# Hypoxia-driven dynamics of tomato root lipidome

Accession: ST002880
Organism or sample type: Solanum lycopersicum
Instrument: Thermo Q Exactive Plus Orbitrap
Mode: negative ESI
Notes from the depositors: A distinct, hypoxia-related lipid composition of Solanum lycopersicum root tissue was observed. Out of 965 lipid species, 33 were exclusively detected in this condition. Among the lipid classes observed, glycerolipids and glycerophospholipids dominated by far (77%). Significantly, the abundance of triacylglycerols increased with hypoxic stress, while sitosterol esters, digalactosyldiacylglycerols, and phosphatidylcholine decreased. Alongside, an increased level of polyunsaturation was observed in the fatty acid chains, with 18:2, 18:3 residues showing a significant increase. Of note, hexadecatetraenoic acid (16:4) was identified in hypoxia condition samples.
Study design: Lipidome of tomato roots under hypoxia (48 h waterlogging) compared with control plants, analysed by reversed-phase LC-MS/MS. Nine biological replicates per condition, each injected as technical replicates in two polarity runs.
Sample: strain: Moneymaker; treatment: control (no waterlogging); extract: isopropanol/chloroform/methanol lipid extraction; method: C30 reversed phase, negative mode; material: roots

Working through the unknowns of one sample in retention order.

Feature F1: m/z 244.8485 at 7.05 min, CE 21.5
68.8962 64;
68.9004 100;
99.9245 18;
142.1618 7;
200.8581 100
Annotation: Likely inorganic or metal-containing ion.

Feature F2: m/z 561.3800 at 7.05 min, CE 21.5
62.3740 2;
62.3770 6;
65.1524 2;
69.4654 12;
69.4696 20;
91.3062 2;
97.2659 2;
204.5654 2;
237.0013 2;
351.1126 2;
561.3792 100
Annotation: Ion formula probably C33H53O7-. A better scan would help confirm this.

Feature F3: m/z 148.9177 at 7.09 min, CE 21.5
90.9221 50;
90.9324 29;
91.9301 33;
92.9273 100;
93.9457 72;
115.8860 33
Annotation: Likely inorganic or metal-containing ion.

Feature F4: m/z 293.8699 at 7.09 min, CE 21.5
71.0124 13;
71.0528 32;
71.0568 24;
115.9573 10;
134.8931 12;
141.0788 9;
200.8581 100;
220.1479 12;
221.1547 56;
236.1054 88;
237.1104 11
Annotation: Likely inorganic or metal-containing ion. A better scan would help confirm this.

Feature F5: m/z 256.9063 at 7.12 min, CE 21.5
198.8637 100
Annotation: Likely inorganic or metal-containing ion.

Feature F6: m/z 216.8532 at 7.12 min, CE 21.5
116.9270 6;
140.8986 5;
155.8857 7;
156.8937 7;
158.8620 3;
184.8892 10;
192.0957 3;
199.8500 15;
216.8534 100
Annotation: Likely inorganic or metal-containing ion.

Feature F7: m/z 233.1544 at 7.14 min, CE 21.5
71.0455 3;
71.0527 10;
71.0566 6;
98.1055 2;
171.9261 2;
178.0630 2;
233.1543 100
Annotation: Ion formula probably C15H21O2-. A better scan would help confirm this.

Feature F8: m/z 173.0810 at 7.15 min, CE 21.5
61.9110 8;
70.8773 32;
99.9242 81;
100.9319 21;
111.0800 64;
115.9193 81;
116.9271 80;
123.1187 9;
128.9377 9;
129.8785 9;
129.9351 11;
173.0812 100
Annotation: Likely inorganic or metal-containing ion.

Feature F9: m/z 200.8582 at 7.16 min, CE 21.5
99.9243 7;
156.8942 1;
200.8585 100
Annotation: Likely inorganic or metal-containing ion. A better scan would help confirm this.

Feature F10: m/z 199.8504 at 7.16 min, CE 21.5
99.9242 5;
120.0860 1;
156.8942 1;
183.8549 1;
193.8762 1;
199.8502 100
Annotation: Likely inorganic or metal-containing ion.

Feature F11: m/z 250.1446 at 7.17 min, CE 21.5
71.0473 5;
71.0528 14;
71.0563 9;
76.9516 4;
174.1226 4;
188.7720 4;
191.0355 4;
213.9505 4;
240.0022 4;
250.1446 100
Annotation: Likely inorganic or metal-containing ion. A better scan would help confirm this.

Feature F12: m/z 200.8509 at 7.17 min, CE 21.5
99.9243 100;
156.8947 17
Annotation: Likely inorganic or metal-containing ion. A better scan would help confirm this. The spectrum may be mixed.

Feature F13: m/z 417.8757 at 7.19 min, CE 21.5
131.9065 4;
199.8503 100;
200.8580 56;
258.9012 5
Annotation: Likely inorganic or metal-containing ion.

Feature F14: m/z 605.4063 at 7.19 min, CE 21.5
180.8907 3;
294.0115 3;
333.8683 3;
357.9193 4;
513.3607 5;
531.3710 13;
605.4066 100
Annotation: Ion formula probably C35H57O8-.

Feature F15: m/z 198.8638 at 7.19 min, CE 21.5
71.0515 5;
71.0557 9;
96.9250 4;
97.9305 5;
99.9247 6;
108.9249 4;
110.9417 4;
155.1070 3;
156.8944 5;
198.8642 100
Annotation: Likely inorganic or metal-containing ion. A better scan would help confirm this.

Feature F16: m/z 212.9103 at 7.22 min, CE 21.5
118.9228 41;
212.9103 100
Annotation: Likely inorganic or metal-containing ion.

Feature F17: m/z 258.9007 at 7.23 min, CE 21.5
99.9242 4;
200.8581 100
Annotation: Likely inorganic or metal-containing ion. A better scan would help confirm this.

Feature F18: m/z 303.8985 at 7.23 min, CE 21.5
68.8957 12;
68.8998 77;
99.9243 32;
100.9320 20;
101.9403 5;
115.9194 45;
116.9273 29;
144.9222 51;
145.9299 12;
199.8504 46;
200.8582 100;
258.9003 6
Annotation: Likely inorganic or metal-containing ion.

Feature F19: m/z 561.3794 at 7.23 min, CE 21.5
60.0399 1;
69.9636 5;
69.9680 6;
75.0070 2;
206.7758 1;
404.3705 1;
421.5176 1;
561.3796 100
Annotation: Ion formula probably C33H53O7-. A better scan would help confirm this.
